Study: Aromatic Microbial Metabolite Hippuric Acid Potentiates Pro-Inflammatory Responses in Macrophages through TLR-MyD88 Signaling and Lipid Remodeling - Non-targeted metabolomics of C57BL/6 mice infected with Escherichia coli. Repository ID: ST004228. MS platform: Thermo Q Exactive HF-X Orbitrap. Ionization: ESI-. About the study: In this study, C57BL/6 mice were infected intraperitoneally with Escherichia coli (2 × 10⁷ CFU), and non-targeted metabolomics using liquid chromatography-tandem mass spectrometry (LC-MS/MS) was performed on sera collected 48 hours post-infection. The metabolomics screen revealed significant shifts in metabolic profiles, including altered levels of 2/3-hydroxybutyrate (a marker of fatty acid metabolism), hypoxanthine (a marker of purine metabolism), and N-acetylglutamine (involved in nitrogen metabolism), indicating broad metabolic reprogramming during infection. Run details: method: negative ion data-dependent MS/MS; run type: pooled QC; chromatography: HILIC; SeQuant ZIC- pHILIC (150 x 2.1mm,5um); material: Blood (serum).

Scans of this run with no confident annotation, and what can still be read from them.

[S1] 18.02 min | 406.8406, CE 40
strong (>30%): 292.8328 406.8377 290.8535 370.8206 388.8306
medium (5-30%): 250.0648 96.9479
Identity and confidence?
Reads as inorganic or metal-containing ion.

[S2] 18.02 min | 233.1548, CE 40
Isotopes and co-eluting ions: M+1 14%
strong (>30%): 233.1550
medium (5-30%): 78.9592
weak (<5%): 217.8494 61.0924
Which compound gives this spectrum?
Best ion formula, uncertain: C15H21O2-.

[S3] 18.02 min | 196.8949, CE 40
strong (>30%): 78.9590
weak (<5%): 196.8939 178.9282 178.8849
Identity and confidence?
Reads as inorganic or metal-containing ion. The spectrum may be mixed.

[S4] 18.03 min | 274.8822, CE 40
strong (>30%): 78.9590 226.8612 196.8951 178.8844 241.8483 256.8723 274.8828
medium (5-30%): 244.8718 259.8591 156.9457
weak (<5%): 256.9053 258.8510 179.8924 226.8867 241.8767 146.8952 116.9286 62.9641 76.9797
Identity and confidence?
Reads as inorganic or metal-containing ion.

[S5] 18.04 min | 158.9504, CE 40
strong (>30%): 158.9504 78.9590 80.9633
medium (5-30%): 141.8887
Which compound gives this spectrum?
Reads as inorganic or metal-containing ion.

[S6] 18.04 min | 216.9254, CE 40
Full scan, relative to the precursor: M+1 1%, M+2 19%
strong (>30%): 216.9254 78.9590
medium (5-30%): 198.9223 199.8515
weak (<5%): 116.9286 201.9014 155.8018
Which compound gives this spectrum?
Reads as inorganic or metal-containing ion.

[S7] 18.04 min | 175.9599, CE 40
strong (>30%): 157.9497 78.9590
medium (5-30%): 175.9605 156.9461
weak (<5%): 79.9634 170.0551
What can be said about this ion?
Reads as inorganic or metal-containing ion.

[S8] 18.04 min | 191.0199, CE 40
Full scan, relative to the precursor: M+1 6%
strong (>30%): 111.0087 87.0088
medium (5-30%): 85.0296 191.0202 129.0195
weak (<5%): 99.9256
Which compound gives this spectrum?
Likely Citric acid, O=C(O)CC(O)(CC(=O)O)C(=O)O or a close isomer (C6H8O7, [M-H]-). Likely class: Carboxylic acids and derivatives.
Structure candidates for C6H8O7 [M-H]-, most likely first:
Citric acid, O=C(O)CC(O)(CC(=O)O)C(=O)O, p=47%
not listed, p=53%
Peaks:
m/z 191.0202 precursor
m/z 129.0195 C5H5O4-
m/z 111.0087 C5H3O3-
m/z 87.0088 C3H3O3-
m/z 85.0296 C4H5O2-

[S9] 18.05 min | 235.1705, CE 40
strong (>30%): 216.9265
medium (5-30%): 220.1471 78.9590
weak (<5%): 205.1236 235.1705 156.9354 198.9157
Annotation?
Ion formula C15H23O2-; adduct and structure open. Much of the strong signal is not assigned to this ion. The spectrum may be mixed.

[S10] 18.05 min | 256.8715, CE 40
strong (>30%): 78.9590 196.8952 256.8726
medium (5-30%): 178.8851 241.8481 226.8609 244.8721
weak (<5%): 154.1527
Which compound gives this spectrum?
Reads as inorganic or metal-containing ion. The spectrum may be mixed.

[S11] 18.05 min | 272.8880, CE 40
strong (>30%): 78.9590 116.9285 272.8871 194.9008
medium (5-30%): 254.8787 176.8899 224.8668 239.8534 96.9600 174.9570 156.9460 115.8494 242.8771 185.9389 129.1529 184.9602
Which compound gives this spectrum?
Reads as inorganic or metal-containing ion. The spectrum may be mixed.

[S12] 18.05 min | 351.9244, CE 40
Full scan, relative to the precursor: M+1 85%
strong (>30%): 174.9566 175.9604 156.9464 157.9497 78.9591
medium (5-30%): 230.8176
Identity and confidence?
Reads as inorganic or metal-containing ion.

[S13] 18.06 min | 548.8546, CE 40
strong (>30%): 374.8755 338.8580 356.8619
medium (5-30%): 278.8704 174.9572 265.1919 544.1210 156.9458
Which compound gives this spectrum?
Reads as inorganic or metal-containing ion. The spectrum may be mixed.

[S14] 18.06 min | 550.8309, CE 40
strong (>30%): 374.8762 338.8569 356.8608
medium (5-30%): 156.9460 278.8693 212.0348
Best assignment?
Reads as inorganic or metal-containing ion. A better scan would help confirm this. The spectrum may be mixed.

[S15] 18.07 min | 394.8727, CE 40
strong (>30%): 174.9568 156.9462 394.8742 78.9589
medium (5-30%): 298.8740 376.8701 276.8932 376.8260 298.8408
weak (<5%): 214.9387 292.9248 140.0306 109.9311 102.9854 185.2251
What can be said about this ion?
Reads as inorganic or metal-containing ion. The spectrum may be mixed.
